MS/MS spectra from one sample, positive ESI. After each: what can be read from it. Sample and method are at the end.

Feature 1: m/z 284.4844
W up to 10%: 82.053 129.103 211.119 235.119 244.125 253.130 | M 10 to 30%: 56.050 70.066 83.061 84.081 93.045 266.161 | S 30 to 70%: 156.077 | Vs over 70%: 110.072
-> Small ions: 84.081 C5H10N+, 83.061 C4H7N2+, 70.066 C4H8N+, 56.050 C3H6N+. Commonly read as 84.081 (lysine or pipecolate immonium), 70.066 (proline immonium), though other structures fit. No confident formula. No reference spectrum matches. The spectrum may be mixed. Observed at 3.2 min. CE 57.

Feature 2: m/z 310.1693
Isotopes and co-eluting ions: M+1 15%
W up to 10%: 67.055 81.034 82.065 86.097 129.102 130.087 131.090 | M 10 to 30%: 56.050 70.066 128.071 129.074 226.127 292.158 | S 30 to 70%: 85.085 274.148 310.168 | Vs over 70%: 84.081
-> Mass differences fit H2O to 292.158, 2 H2O to 274.148. Ion formula C12H25N2O7+; adduct and structure open. What was isolated is the M+1 isotope of that ion. Observed at 3.1 min. CE 57.

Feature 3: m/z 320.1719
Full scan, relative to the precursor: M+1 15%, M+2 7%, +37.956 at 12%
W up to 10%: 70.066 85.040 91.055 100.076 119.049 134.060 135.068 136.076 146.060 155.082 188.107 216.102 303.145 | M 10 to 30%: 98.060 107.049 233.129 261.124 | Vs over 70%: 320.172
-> Mass differences fit NH3 to 303.145. Fragment formulas: 261.124 C14H17N2O3+, 233.129 C13H17N2O2+, 107.049 C7H7O+, 98.060 C5H8NO+. Tentatively N=C(N)NCCCC1NC(=O)C(Cc2ccc(O)cc2)NC1=O or a related isomer (C15H21N5O3, [M+H]+). Estimated probability 0.50. Observed at 2.3 min. CE 57.
Candidates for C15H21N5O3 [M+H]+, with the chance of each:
N=C(N)NCCCC1NC(=O)C(Cc2ccc(O)cc2)NC1=O 0.50
something else 0.50

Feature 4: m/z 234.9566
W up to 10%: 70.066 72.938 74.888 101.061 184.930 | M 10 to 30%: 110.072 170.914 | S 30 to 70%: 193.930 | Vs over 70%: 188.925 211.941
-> Reads as inorganic or metal-containing ion. Estimated probability 0.80. Observed at 3.5 min. CE 57.

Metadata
MS platform: Thermo Q Exactive HF hybrid Orbitrap
Run type: medium control
Dose: 20 µM
Medium: Brain Heart Infusion
Material: bacterial growth medium
Run details: sample source: bacterial growth media; chromatography: HILIC; ACQUITY UPLC BEH Amide (150 x 2.1mm,1.7um)
Data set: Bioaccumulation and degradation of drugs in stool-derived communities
